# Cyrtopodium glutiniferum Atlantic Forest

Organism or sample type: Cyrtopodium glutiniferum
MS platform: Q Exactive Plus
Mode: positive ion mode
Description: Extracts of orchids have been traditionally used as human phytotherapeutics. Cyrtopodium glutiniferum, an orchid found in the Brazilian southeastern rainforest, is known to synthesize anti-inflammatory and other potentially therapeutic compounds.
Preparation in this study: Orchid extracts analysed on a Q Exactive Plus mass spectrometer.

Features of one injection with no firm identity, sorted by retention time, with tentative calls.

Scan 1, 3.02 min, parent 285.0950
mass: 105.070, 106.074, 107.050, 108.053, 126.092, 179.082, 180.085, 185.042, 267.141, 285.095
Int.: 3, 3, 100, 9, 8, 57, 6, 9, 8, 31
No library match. No formula scored well. By mass alone: 126.092 C7H12NO+, 107.050 C7H7O+.

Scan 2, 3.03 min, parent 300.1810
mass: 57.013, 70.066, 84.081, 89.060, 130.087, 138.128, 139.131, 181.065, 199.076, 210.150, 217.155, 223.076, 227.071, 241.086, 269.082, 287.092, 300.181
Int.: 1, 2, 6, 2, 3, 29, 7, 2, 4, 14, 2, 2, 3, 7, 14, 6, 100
Tentative composition C15H26NO5+. (p = 0.65).
Fragment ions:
  70.066: C4H8N+
  84.081: C5H10N+
  89.060: C4H9O2+
  130.087: C6H12NO2+
  138.128: C9H16N+
  210.150: C12H20NO2+
  300.181: C15H26NO5+ precursor

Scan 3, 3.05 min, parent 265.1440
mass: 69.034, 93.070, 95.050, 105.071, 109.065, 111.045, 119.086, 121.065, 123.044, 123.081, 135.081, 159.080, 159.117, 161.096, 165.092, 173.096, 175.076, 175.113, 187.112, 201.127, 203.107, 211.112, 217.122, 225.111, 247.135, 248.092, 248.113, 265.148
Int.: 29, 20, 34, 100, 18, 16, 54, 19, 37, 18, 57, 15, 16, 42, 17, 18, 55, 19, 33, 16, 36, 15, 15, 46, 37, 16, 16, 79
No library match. No formula scored well. Neutral losses: H2O to 247.135, 3 H2O to 211.112, C6H10O4 to 119.086. By mass alone: 135.081 C9H11O+, 123.081 C8H11O+, 123.044 C7H7O2+, 121.065 C8H9O+, 119.086 C9H11+, 111.045 C6H7O2+, 109.065 C7H9O+, 105.071 C8H9+, 95.050 C6H7O+, 93.070 C7H9+, 69.034 C4H5O+.

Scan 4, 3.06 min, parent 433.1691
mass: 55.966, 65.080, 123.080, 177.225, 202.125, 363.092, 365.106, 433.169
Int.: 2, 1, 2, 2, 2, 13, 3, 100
Tentative composition C17H30NaO11+. (p = 0.52).
Fragment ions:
  363.092: C12H20NaO11+
  365.106: C12H22NaO11+
  433.169: C17H30NaO11+ precursor

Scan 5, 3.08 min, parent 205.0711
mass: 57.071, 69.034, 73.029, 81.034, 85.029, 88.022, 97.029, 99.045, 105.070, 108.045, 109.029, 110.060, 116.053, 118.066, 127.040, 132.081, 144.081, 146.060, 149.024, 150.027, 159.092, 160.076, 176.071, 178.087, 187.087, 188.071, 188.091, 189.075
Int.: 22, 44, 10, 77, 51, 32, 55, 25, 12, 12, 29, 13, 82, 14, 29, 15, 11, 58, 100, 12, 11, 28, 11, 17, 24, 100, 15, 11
The ion is C8H13O6+. Possibly formed in the source.

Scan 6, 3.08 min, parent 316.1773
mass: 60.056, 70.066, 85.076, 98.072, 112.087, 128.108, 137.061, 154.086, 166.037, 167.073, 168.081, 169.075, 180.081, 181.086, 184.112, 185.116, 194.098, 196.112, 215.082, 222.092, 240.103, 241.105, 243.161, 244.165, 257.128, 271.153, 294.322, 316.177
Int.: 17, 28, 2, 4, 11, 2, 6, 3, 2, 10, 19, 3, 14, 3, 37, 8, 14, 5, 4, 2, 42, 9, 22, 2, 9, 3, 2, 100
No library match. No formula scored well. By mass alone: 137.061 C8H9O2+, 112.087 C5H10N3+, 98.072 C4H8N3+, 70.066 C4H8N+. Often a marker: 70.066 (proline immonium); isomers are possible.

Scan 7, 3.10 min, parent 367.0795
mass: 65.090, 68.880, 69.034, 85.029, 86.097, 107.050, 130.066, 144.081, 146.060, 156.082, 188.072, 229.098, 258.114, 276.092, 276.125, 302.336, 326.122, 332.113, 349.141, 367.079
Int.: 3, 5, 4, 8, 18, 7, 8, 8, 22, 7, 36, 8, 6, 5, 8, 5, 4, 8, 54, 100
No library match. No formula scored well. By mass alone: 156.082 C11H10N+, 144.081 C10H10N+, 130.066 C9H8N+, 107.050 C7H7O+, 86.097 C5H12N+, 85.029 C4H5O2+, 69.034 C4H5O+. Often a marker: 86.097 (leucine or isoleucine immonium); isomers are possible.

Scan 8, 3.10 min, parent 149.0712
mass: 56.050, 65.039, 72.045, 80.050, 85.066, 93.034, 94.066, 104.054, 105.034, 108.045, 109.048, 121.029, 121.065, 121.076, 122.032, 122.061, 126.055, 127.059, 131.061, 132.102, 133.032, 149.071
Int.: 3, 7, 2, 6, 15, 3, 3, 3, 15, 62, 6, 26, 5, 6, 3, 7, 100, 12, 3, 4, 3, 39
Tentative composition C8H9N2O+.

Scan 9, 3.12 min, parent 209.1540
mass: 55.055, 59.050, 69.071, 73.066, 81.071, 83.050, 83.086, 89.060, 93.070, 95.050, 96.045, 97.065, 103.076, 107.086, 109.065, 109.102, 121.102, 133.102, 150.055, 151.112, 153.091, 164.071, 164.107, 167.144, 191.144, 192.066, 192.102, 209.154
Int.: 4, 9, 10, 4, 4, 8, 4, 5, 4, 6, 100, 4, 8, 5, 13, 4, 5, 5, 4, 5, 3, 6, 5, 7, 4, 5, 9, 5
Likely formula C13H20O2 ([M+H]+, ion C13H21O2+). Some main peaks are unassigned, so the spectrum may be mixed.

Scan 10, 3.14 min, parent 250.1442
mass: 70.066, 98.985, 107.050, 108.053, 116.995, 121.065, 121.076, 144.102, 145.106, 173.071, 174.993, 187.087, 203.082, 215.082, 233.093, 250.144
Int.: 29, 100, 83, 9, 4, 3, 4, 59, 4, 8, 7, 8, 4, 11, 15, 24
Tentative composition C14H20NO3+. (p = 0.77).
Fragment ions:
  70.066: C4H8N+
  107.050: C7H7O+
  144.102: C7H14NO2+
  250.144: C14H20NO3+ precursor

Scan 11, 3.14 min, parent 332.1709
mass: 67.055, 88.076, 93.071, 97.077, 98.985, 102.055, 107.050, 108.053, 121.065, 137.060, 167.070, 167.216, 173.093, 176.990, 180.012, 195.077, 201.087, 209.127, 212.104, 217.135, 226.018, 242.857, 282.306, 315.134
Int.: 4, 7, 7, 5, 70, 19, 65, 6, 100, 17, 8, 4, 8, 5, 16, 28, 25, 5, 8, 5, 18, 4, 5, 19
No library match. No formula scored well. By mass alone: 173.093 C7H13N2O3+, 121.065 C8H9O+, 107.050 C7H7O+, 102.055 C4H8NO2+, 97.077 C5H9N2+, 93.071 C7H9+, 88.076 C4H10NO+.

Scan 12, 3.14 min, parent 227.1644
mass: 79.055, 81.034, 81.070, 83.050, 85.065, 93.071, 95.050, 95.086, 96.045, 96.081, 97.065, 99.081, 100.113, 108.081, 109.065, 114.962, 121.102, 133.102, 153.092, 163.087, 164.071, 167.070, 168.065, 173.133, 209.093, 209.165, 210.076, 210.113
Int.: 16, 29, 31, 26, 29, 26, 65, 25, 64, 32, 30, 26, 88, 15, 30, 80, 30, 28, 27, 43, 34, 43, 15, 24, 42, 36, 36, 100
Likely formula C13H22O3 ([M+H]+, ion C13H23O3+).

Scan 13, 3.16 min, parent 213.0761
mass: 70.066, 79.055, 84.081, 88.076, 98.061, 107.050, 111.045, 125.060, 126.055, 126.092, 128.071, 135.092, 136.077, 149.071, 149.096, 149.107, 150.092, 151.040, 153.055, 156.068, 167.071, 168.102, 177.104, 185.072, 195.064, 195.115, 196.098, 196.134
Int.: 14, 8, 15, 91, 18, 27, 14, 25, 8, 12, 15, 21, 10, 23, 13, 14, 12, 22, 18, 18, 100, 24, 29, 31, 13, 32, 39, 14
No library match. No formula scored well. Neutral losses: CH2O2 to 167.071, C2H4O2 to 153.055. By mass alone: 150.092 C9H12NO+, 136.077 C8H10NO+, 135.092 C8H11N2+, 125.060 C7H9O2+, 111.045 C6H7O2+, 107.050 C7H7O+, 79.055 C6H7+, 70.066 C4H8N+.

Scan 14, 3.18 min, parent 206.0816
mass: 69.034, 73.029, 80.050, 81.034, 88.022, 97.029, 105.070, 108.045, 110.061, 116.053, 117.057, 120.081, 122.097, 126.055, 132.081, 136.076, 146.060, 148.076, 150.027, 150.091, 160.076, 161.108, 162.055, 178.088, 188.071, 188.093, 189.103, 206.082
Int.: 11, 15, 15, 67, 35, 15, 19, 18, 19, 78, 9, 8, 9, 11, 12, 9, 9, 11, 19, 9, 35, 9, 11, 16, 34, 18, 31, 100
The ion is C11H12NO3+. (p = 0.94).
Fragment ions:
  69.034: C4H5O+
  73.029: C3H5O2+
  80.050: C5H6N+
  81.034: C5H5O+
  97.029: C5H5O2+
  105.070: C8H9+
  108.045: C6H6NO+
  110.061: C6H8NO+
  120.081: C8H10N+
  122.097: C8H12N+
  126.055: C6H8NO2+
  132.081: C9H10N+
  136.076: C8H10NO+
  146.060: C9H8NO+
  148.076: C9H10NO+
  150.091: C9H12NO+
  160.076: C10H10NO+
  162.055: C9H8NO2+
  178.088: C10H12NO2+
  188.071: C11H10NO2+
  206.082: C11H12NO3+ precursor

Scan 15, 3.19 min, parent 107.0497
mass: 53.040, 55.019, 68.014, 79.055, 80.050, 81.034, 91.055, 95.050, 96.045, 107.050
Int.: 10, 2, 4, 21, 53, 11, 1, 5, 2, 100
The ion is C7H7O+. Possibly formed in the source.
